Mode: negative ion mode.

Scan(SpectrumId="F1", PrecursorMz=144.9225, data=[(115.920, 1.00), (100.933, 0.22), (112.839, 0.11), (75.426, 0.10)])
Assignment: Reads as inorganic or metal-containing ion. This scan alone may not settle the call. Retention 14.9 min. CE 30.

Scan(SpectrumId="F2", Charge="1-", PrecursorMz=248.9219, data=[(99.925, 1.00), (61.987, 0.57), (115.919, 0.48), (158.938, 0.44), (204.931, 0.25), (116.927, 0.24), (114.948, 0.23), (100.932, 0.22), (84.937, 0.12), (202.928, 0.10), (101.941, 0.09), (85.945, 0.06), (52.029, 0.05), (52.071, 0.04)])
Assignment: Reads as inorganic or metal-containing ion. Retention 14.9 min. CE 30.

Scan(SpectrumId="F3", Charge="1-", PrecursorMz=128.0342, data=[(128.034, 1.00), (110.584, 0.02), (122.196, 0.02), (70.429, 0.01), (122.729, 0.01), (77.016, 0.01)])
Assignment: Tentative composition C5H6NO3-. This scan alone may not settle the call. Retention 14.9 min. CE 30.

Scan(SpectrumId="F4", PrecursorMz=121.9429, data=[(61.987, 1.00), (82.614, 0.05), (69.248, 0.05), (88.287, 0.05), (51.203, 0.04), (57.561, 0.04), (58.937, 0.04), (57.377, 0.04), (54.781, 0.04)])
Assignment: Reads as inorganic or metal-containing ion. This scan alone may not settle the call. Retention 14.9 min. CE 30.

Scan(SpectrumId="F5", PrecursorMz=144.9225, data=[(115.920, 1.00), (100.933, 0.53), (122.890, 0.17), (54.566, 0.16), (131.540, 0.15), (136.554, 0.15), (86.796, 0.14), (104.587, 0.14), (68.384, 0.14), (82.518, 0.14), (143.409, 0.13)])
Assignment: Reads as inorganic or metal-containing ion. This scan alone may not settle the call. Retention 14.9 min. CE 30.

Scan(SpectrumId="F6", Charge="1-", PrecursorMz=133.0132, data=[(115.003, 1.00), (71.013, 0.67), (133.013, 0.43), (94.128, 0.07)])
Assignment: The ion is C4H5O5-. This scan alone may not settle the call. Retention 14.9 min. CE 30.
Peak formulas, by exact mass: 133.013: C4H5O5- precursor | 115.003: C4H3O4- loss of H2O | 71.013: C3H3O2- loss of CH2O3

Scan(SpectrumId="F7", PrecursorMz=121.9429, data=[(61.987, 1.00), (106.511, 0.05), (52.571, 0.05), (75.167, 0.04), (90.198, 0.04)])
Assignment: Reads as inorganic or metal-containing ion. This scan alone may not settle the call. Retention 15.0 min. CE 30.

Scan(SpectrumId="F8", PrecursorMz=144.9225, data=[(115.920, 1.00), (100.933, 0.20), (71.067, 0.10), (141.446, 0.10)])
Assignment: Reads as inorganic or metal-containing ion. This scan alone may not settle the call. Retention 15.0 min. CE 30.

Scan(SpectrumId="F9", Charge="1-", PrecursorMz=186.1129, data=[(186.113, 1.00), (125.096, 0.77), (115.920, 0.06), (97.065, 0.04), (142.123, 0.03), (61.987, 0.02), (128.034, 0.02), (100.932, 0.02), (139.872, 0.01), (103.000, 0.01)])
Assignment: Tentatively 9-amino-9-oxononanoic acid, NC(=O)CCCCCCCC(=O)O (C9H17NO3, [M-H]-). Likely class: Fatty Acyls. Retention 15.0 min. CE 30.
Peak formulas, by exact mass: 186.113: C9H16NO3- precursor | 125.096: C8H13O- loss of CH3NO2 | 97.065: C6H9O- loss of C3H7NO2
Structure candidates for C9H17NO3 [M-H]-, most likely first: 9-amino-9-oxononanoic acid, NC(=O)CCCCCCCC(=O)O: 50% | 8-amino-2-methyl-8-oxooctanoic acid, CC(CCCCCC(N)=O)C(=O)O: 4% | none of these: 46%

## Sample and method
Sample origin: Arabidopsis thaliana
Instrument: Thermo Q Exactive HF hybrid Orbitrap
Material: plant tissue
Method: HILIC amide, negative mode
Data set: Arabidopsis Nit1 knockout metabolomics
